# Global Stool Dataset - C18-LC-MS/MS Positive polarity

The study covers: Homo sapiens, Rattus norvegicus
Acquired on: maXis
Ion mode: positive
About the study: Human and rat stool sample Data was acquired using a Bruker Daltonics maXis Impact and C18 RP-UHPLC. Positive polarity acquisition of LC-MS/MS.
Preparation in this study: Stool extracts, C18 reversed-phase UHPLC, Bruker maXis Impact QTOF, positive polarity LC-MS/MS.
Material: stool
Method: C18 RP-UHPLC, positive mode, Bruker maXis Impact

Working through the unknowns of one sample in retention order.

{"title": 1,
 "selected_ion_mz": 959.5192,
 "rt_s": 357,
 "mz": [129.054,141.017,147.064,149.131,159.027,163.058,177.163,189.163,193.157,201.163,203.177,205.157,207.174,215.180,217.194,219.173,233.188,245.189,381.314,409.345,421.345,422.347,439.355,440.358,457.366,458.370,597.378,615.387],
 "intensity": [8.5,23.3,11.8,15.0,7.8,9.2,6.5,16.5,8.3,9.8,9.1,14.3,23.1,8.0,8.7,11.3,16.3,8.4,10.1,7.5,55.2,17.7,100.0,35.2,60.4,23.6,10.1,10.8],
 "assignment": ["C6H9O3+","C6H5O4+","C6H11O4+","C11H17+","C6H7O5+","C6H11O5+","C13H21+","C14H21+","C13H21O+","C15H21+","C15H23+","C14H21O+","C14H23O+","C16H23+","C16H25+","C15H23O+","C16H25O+","C17H25O+","C27H41O+","C29H45O+","C30H45O+","","C30H47O2+","","C30H49O3+","","",""]}
[M+H]+ of C48H78O19; a weak lead is CC1OC(OC2C(OC3C(OC4CCC5(C)C(CCC6(C)C5CC=C5C7CC(C)(CO)CC(O)C7(C)CCC56C)C4(C)CO)OC(C(=O)O)C(O)C3O)OC(CO)C(O)C2O)C(O)C(O)C1O or something close to it.
Candidates for C48H78O19 [M+H]+, with the chance of each: 0.26 CC1OC(OC2C(OC3C(OC4CCC5(C)C(CCC6(C)C5CC=C5C7CC(C)(CO)CC(O)C7(C)CCC56C)C4(C)CO)OC(C(=O)O)C(O)C3O)OC(CO)C(O)C2O)C(O)C(O)C1O | 0.11 soyasaponin A3, CC1OC(OC2C(OC3C(OC4CCC5(C)C(CCC6(C)C5CC=C5C7CC(C)(C)C(O)C(O)C7(C)CCC56C)C4(C)CO)OC(C(=O)O)C(O)C3O)OC(CO)C(O)C2O)C(O)C(O)C1O | 0.05 CC1OC(OC2C(OC3C(OC4CCC5(C)C(CCC6(C)C5CC=C5C7CC(C)(CO)C(C)C(O)C7(C)CCC56C)C4CO)OC(C(=O)O)C(O)C3O)OC(CO)C(O)C2O)C(O)C(O)C1O | 0.58 not listed

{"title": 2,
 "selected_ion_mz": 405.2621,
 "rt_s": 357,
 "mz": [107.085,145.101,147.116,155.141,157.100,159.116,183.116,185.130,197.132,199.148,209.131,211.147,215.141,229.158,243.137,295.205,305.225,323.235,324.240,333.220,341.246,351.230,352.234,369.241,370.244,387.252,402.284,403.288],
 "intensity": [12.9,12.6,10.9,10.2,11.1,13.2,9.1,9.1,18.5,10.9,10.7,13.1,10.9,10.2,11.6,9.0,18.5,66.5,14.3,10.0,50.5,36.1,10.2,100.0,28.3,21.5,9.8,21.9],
 "assignment": ["C8H11+","C11H13+","C11H15+","C10H19O+","C12H13+","C12H15+","C14H15+","C14H17+","C15H17+","C15H19+","C16H17+ loss of C8H20O5","C16H19+ loss of C8H18O5","C15H19O+ loss of C9H18O4","C16H21O+ loss of C8H16O4","C16H19O2+ loss of C8H18O3","C21H27O+ loss of C3H10O4","C23H29+ loss of CH8O5","C23H31O+ loss of CH6O4","","C24H29O+ loss of H8O4","C23H33O2+ loss of CH2O2 + H2O","C24H31O2+ loss of 3 H2O","","C24H33O3+ loss of 2 H2O","","C24H35O4+ loss of H2O","",""]}
Ion C24H37O5+, likely [M+H]+ of C24H36O5; structure open.
Candidates for C24H36O5 [M+H]+, with the chance of each: 0.09 7beta-hydroxy-3,12-dioxo-5beta-cholan-24-oate, CC(CCC(=O)O)C1CCC2C3C(O)CC4CC(=O)CCC4(C)C3CC(=O)C12C | 0.04 3alpha-Hydroxy-11,12-dioxo-5beta-cholan-24-oic Acid, CC(CCC(=O)O)C1CCC2C3CCC4CC(O)CCC4(C)C3C(=O)C(=O)C12C | 0.87 not listed

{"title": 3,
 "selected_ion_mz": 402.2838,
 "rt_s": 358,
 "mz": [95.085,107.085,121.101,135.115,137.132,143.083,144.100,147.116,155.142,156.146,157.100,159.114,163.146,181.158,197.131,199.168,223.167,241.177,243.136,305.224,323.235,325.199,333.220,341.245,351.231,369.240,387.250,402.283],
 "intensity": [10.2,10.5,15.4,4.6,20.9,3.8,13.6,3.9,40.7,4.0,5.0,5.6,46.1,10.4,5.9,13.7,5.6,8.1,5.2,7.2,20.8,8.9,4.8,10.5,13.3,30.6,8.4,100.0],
 "assignment": ["C7H11+","C8H11+","C9H13+","C10H15+","C10H17+","C11H11+","C7H14NO2+","C11H15+","C10H19O+","","C12H13+","C12H15+","C12H19+","C12H21O+","C15H17+","C12H23O2+","C14H23O2+ loss of C7H17NO4","C14H25O3+ loss of C7H15NO3","","","","C18H29O5+ loss of C3H11NO","","","","","","precursor"]}
Ion C21H40NO6+, likely [M+H]+ of C21H39NO6; structure open.

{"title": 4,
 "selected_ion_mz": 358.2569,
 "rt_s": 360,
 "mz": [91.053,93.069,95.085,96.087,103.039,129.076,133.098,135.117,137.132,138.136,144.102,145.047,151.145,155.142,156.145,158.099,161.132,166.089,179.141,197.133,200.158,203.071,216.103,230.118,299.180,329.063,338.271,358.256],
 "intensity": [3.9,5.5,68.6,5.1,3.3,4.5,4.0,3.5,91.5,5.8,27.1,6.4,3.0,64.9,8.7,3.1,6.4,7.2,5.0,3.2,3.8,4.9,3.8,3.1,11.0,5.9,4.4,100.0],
 "assignment": ["C7H7+","C7H9+","C7H11+","","","","","","C10H17+","","C7H14NO2+","","","C10H19O+","","","C12H17+ loss of C7H19NO5","","C12H19O+ loss of C7H17NO4","","","","","","","","","precursor"]}
Ion C19H36NO5+, likely [M+H]+ of C19H35NO5; structure open.

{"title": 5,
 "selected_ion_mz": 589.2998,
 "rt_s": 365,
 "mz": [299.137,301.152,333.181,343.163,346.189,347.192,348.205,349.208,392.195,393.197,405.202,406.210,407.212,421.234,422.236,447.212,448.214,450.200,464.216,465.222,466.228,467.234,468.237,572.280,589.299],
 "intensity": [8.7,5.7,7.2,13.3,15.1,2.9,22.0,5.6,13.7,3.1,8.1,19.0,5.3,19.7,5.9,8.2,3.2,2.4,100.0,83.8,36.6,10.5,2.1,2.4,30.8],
 "assignment": ["","","","","C22H24N3O+","","C22H26N3O+","","C23H26N3O3+ loss of C10H15NO3","","","C24H28N3O3+ loss of C9H13NO3","","","","C28H31O5+ loss of C5H10N4O","","","","C28H33O6+ loss of C5H8N4","","","","","precursor"]}
Ion C33H41N4O6+, likely [M+H]+ of C33H40N4O6; structure open.
Candidates for C33H40N4O6 [M+H]+, with the chance of each: 0.13 CC=C1C(=CC2=NC(=Cc3[nH]c(CC4NC(=O)C(CC)=C4C)c(C)c3CCC(=O)O)C(CCC(=O)O)=C2C)NC(=O)C1C (in silico) | 0.87 not listed

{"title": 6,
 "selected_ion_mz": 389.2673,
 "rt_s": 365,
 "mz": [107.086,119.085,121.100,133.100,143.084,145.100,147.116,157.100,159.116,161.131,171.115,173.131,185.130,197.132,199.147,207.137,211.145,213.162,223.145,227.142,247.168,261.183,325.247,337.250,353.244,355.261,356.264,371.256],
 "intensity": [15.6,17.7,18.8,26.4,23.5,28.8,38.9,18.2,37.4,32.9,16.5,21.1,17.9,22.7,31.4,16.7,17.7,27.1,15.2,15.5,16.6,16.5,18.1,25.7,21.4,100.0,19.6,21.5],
 "assignment": ["C8H11+","C9H11+","C9H13+","C10H13+","C11H11+","C11H13+","C11H15+","C12H13+","C12H15+","C12H17+","C13H15+","C13H17+","C14H17+","C15H17+ loss of C9H20O4","C15H19+ loss of C9H18O4","C13H19O2+ loss of C11H18O2","C16H19+ loss of C8H18O4","C16H21+ loss of C8H16O4","","C16H19O+ loss of C8H18O3","C16H23O2+ loss of C8H14O2","C17H25O2+ loss of C7H12O2","","","C24H33O2+ loss of 2 H2O","","","C24H35O3+ loss of H2O"]}
The ion is C24H37O4+.

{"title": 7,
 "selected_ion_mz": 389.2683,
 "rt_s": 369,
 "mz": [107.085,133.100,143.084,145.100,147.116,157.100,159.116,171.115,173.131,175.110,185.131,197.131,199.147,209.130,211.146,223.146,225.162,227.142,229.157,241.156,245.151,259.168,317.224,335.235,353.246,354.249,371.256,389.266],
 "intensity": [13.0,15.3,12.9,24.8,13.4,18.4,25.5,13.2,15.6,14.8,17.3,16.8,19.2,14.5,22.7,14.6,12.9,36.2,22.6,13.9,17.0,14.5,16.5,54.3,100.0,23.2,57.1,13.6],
 "assignment": ["C8H11+","C10H13+","C11H11+","C11H13+","C11H15+","C12H13+","C12H15+","C13H15+","C13H17+","C12H15O+","C14H17+","C15H17+ loss of C9H20O4","C15H19+ loss of C9H18O4","C16H17+ loss of C8H20O4","C16H19+ loss of C8H18O4","","C17H21+ loss of C7H16O4","C16H19O+ loss of C8H18O3","C16H21O+ loss of C8H16O3","C17H21O+ loss of C7H16O3","C16H21O2+ loss of C8H16O2","C17H23O2+ loss of C7H14O2","C24H29+ loss of H8O4","C24H31O+ loss of 3 H2O","C24H33O2+ loss of 2 H2O","","C24H35O3+ loss of H2O","precursor"]}
Tentatively 3-Dehydrocholic acid, CC(CCC(=O)O)C1CCC2C3C(O)CC4CC(=O)CCC4(C)C3CC(O)C12C (C24H38O5, [M+H-H2O]+).
Candidates, with the chance of each: 0.60 3-Dehydrocholic acid, CC(CCC(=O)O)C1CCC2C3C(O)CC4CC(=O)CCC4(C)C3CC(O)C12C as [M+H-H2O]+ | 0.07 3,12-Diketocholanic acid, CC(CCC(=O)O)C1CCC2C3CCC4CC(=O)CCC4(C)C3CC(=O)C12C as [M+H]+ | 0.05 CC(CCC(=O)O)C1CCC2C3CCC4CC(O)CC(=O)C4(C)C3CC(O)C12C as [M+H-H2O]+ | 0.04 6beta,12alpha-Dihydroxy-3-oxo-5beta-cholan-24-oic Acid, CC(CCC(=O)O)C1CCC2C3CC(O)C4CC(=O)CCC4(C)C3CC(O)C12C as [M+H-H2O]+ | 0.03 CC(CCC(=O)O)C1CCC2C3C(O)C(O)C4CC(O)CCC4(C)C3CC(O)C12C as [M+H-2H2O]+ | 0.21 not listed

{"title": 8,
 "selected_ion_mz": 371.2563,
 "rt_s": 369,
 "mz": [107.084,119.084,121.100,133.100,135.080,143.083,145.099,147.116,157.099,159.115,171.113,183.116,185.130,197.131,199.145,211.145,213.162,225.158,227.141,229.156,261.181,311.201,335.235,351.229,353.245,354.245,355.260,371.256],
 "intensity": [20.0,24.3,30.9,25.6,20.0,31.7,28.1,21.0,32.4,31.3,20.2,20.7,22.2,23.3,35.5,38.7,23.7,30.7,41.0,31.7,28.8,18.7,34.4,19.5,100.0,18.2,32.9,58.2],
 "assignment": ["C8H11+","C9H11+","C9H13+","C10H13+","C9H11O+","C11H11+","C11H13+","C11H15+","C12H13+","C12H15+","","C14H15+ loss of C10H20O3","C14H17+ loss of C10H18O3","C15H17+ loss of C9H18O3","","C16H19+ loss of C8H16O3","C16H21+ loss of C8H14O3","","C16H19O+ loss of C8H16O2","C16H21O+ loss of C8H14O2","C17H25O2+ loss of C7H10O","C21H27O2+ loss of C3H8O","C24H31O+ loss of 2 H2O","","C24H33O2+ loss of H2O","","","precursor"]}
[M+H-2H2O]+ of C24H38O5; a weak lead is 3-Dehydrocholic acid, CC(CCC(=O)O)C1CCC2C3C(O)CC4CC(=O)CCC4(C)C3CC(O)C12C or something close to it. Likely class: Steroids and steroid derivatives.
Candidates for C24H38O5 [M+H-2H2O]+, with the chance of each: 0.19 3-Dehydrocholic acid, CC(CCC(=O)O)C1CCC2C3C(O)CC4CC(=O)CCC4(C)C3CC(O)C12C | 0.81 not listed

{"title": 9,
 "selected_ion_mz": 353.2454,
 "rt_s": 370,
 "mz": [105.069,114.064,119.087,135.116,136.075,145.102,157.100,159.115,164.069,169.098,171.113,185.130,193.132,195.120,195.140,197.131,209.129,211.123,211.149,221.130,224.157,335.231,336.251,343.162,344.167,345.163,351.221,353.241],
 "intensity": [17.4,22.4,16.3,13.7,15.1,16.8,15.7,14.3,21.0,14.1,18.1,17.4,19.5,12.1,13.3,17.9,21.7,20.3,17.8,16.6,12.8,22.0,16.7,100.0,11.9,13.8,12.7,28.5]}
The ion is C24H33O2+. Possibly formed in the source. Much of the strong signal is not assigned to this ion.

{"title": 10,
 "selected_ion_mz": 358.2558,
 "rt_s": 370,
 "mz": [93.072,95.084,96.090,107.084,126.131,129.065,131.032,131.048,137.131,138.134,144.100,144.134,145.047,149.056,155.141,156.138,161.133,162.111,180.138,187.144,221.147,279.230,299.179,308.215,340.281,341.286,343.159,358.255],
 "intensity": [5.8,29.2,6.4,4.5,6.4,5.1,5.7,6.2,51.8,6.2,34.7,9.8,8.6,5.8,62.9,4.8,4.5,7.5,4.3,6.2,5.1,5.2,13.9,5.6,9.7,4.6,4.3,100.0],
 "assignment": ["","C7H11+","","C8H11+","","","C5H7O4+","C9H7O+","C10H17+","","C7H14NO2+","","C6H9O4+","","C10H19O+","C9H18NO+","C12H17+ loss of C7H19NO5","C7H16NO3+ loss of C12H20O2","C11H18NO+ loss of C8H18O4","","","C18H31O2+ loss of CH5NO3","","","","","","precursor"]}
Tentative composition C19H36NO5+. A better scan would help confirm this.

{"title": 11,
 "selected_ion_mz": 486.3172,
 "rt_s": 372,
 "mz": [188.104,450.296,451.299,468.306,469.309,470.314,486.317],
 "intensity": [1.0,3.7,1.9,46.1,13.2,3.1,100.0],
 "assignment": ["","C29H40NO3+ loss of 2 H2O","","C29H42NO4+ loss of H2O","","","precursor"]}
Tentative composition C29H44NO5+. A better scan would help confirm this.
Candidates for C29H43NO5 [M+H]+, with the chance of each: 0.13 CC12CCC3C(CCC4(O)CC(O)CCC34C=NC3CCCCC3)C1(O)CCC2C1=CC(=O)OC1 | 0.87 not listed

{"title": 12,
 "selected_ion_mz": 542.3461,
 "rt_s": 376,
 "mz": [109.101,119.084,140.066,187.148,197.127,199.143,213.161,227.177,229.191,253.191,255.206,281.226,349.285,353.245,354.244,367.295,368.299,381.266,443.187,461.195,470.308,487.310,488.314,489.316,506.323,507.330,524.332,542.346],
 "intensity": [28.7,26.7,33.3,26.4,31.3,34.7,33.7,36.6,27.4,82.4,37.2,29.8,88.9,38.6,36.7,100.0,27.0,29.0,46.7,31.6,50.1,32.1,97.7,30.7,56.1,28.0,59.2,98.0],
 "assignment": ["C8H13+","C9H11+","","C14H19+","","","C16H21+","C17H23+","","C19H25+","","","C26H37+ loss of C3H15NO6S","","C20H36NO2S+ loss of C9H16O4","C26H39O+ loss of C3H13NO5S","","","","","C29H44NO2S+ loss of H8O4","C26H47O6S+ loss of C3H5N","C29H46NO3S+ loss of 3 H2O","","C29H48NO4S+ loss of 2 H2O","","","precursor"]}
Ion C29H52NO6S+, likely [M+H]+ of C29H51NO6S; structure open. Likely class: Steroids and steroid derivatives. A better scan would help confirm this.

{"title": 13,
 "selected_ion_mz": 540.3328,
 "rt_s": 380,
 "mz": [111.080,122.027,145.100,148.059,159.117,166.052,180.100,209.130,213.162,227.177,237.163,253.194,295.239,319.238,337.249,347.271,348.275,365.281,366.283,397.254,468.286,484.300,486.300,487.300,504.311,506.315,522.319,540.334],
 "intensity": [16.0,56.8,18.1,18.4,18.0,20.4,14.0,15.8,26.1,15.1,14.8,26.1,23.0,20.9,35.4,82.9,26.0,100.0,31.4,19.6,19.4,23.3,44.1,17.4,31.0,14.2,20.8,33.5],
 "assignment": ["C7H11O+","C3H8NO2S+","C11H13+","C5H10NO4+","C12H15+","C5H12NO3S+","C10H14NO2+","C16H17+","C16H21+","C17H23+","C18H21+","C19H25+","C22H31+","","","C26H35+ loss of C3H15NO6S","","C26H37O+ loss of C3H13NO5S","","","C29H42NO2S+ loss of H8O4","","C29H44NO3S+ loss of 3 H2O","","C29H46NO4S+ loss of 2 H2O","","C29H48NO5S+ loss of H2O","precursor"]}
Ion C29H50NO6S+, likely [M+H]+ of C29H49NO6S; structure open.

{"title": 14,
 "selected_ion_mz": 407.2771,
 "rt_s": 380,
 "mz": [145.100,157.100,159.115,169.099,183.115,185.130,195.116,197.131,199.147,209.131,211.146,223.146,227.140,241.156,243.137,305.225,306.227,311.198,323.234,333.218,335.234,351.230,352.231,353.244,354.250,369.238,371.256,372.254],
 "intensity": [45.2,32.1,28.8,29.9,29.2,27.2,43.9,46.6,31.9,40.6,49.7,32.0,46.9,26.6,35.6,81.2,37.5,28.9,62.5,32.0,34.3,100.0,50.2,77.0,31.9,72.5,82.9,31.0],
 "assignment": ["C11H13+","C12H13+","C12H15+","C13H13+","C14H15+","C14H17+","C15H15+","C15H17+","C15H19+","C16H17+ loss of C8H22O5","C16H19+ loss of C8H20O5","C17H19+ loss of C7H20O5","","","","C23H29+ loss of CH10O5","","C21H27O2+ loss of C3H12O3","C23H31O+ loss of CH8O4","","C24H31O+ loss of H8O4","","","C24H33O2+ loss of 3 H2O","","","C24H35O3+ loss of 2 H2O",""]}
The ion is C24H39O5+.

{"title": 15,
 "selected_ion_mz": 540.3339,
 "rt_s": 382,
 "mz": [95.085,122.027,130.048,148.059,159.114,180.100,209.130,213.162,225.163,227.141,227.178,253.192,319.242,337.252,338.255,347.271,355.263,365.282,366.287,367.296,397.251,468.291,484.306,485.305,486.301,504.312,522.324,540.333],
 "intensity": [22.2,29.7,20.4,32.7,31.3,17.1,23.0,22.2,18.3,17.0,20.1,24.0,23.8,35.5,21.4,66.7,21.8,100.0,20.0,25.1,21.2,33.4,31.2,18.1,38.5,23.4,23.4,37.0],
 "assignment": ["C7H11+","C3H8NO2S+","C5H8NO3+","C5H10NO4+","","C10H14NO2+","C16H17+","C16H21+","C17H21+","C16H19O+","C17H23+","C19H25+","C21H35S+","C21H37OS+","C16H36NO6+","C26H35+ loss of C3H15NO6S","","","","C26H39O+ loss of C3H11NO5S","C26H37OS+ loss of C3H13NO5","C29H42NO2S+ loss of H8O4","C26H46NO5S+ loss of C3H4O","","C29H44NO3S+ loss of 3 H2O","C29H46NO4S+ loss of 2 H2O","C29H48NO5S+ loss of H2O","precursor"]}
Ion C29H50NO6S+, likely [M+H]+ of C29H49NO6S; structure open. A better scan would help confirm this.

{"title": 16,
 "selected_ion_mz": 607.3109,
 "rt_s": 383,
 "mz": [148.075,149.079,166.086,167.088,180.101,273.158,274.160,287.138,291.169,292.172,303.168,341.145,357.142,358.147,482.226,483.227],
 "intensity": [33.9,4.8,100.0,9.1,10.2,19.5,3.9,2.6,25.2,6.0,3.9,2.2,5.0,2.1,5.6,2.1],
 "assignment": ["C9H10NO+","","C9H12NO2+","","C10H14NO2+","C16H21N2O2+","","","C16H23N2O3+","","","","","","",""]}
Ion C33H43N4O7+, likely [M+H]+ of C33H42N4O7; structure open.

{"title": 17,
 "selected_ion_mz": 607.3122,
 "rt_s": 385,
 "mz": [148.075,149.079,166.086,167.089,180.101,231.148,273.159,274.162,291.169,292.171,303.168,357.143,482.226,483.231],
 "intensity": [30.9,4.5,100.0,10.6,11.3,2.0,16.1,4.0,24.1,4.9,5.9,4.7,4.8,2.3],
 "assignment": ["C9H10NO+","","C9H12NO2+","","C10H14NO2+","","C16H21N2O2+","","C16H23N2O3+","","","","",""]}
Ion C33H43N4O7+, likely [M+H]+ of C33H42N4O7; structure open.

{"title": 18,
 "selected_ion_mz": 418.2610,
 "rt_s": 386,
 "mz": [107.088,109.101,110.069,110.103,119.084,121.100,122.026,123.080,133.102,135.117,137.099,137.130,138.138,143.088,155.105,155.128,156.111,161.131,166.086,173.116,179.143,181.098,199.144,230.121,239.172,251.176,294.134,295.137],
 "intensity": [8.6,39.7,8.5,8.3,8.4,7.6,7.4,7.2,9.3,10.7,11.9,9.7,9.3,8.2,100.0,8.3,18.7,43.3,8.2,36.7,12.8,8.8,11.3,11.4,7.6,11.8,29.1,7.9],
 "assignment": ["","C8H13+","","","C9H11+","C9H13+","C3H8NO2S+","C8H11O+","C10H13+","C10H15+","","C10H17+","","C8H15S+","C9H15O2+","","","C12H17+","C9H12NO2+","C9H17O3+","C12H19O+","C14H13+","","C11H20NO2S+ loss of C10H20O3","","C19H23+ loss of C2H17NO5S","C12H24NO5S+ loss of C9H16",""]}
Ion C21H40NO5S+, likely [M+H]+ of C21H39NO5S; structure open.

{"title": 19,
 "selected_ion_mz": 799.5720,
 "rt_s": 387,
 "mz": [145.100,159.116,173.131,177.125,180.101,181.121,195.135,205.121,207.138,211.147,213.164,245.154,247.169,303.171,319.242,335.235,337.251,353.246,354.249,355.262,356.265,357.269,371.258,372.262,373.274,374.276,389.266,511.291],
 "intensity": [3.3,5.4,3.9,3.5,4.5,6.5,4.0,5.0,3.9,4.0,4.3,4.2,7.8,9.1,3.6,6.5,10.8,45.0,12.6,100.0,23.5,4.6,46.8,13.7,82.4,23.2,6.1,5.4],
 "assignment": ["","C12H15+","","","","C11H17O2+","C12H19O2+","C13H17O2+","","","C16H21+","C16H21O2+","C16H23O2+","C22H23O+","","C24H31O+","C24H33O+","C24H33O2+","","C24H35O2+","","","C24H35O3+","","C24H37O3+","","C24H37O4+","C27H43O9+"]}
Tentative composition C48H79O9+. This ion alone may not settle the call.
